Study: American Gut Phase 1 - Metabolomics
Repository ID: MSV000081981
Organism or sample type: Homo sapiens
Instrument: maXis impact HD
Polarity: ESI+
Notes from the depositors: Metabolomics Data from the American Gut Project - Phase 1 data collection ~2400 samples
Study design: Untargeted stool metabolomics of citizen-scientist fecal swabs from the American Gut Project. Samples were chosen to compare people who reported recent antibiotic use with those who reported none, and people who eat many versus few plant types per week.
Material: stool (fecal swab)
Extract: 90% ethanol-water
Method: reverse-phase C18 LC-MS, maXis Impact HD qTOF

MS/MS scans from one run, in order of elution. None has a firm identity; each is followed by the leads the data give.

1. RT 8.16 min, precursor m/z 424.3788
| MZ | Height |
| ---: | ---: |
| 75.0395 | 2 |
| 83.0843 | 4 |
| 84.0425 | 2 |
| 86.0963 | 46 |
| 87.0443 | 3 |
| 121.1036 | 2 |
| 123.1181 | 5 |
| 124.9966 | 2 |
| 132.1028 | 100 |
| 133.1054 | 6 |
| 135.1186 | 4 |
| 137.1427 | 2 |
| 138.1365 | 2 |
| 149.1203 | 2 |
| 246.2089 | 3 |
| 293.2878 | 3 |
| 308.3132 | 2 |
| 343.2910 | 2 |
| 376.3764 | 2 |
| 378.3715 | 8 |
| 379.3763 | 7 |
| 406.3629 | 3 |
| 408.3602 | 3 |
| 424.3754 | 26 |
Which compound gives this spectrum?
The ion is C26H50NO3+. A better scan would help confirm this.

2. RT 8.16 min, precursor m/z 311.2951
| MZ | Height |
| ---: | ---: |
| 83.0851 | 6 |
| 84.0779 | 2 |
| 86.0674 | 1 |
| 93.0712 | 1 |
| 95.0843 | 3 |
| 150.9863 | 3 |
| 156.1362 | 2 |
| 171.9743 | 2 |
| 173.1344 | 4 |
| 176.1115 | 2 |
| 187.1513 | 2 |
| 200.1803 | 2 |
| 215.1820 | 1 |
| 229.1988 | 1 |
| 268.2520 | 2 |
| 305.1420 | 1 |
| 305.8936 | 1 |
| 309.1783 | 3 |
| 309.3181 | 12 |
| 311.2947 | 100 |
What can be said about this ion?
Best ion formula, uncertain: C20H39O2+. A better scan would help confirm this.

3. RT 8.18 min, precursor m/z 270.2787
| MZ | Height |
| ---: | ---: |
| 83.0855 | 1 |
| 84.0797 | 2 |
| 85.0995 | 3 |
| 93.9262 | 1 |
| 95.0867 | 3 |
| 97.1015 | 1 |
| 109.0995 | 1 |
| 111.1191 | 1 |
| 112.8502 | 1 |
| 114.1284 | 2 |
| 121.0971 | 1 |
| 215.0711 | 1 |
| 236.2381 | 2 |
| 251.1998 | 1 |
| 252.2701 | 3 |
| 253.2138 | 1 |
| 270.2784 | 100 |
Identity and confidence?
Best ion formula, uncertain: C17H36NO+.

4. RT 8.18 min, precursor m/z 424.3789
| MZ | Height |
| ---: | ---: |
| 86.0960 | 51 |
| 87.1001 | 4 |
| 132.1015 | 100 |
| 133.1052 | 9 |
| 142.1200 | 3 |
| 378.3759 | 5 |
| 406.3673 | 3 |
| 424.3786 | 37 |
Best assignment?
A weak lead: FA 20:1 amide of leucine, C26H49NO3, [M+H]+.
Peak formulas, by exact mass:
86.0960: C5H12N+
132.1015: C6H14NO2+
424.3786: C26H50NO3+ precursor

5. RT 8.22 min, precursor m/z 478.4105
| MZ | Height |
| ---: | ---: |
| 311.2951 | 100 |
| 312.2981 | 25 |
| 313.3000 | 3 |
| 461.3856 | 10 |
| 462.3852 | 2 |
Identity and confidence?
The ion is C26H56NO6+. Much of the strong signal is not assigned to this ion.

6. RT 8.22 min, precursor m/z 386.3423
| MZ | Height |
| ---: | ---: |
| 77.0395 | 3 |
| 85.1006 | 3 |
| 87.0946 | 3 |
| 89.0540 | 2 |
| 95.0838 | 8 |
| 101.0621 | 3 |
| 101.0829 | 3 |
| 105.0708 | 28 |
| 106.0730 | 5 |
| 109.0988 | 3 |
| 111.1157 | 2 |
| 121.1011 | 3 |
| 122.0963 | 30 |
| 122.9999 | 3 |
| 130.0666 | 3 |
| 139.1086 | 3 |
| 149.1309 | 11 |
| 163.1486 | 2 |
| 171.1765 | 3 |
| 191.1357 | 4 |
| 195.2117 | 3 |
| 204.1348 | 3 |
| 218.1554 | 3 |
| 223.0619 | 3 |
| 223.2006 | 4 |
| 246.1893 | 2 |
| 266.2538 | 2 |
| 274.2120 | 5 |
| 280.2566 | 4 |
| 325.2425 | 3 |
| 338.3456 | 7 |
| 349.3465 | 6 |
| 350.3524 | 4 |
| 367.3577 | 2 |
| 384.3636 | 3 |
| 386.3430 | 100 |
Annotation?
The ion is C26H44NO+.

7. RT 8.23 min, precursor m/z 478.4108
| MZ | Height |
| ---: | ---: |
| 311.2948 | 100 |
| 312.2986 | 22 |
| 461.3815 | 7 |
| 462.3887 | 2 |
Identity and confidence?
The ion is C26H56NO6+. Much of the strong signal is not assigned to this ion.

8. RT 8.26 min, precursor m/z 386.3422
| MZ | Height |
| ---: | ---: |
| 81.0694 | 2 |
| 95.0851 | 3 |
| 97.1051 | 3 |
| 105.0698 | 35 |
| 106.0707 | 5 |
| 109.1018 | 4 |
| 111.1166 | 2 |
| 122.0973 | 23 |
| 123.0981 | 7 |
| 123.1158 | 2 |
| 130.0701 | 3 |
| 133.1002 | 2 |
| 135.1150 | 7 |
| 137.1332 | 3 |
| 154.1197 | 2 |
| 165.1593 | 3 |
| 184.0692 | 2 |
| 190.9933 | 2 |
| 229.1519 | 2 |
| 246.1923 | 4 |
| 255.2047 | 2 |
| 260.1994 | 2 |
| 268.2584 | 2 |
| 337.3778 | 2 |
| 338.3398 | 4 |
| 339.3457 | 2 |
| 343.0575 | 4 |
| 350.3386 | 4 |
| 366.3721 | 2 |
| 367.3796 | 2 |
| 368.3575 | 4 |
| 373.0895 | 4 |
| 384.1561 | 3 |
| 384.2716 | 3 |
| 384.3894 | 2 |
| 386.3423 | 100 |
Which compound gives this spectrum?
The ion is C26H44NO+.
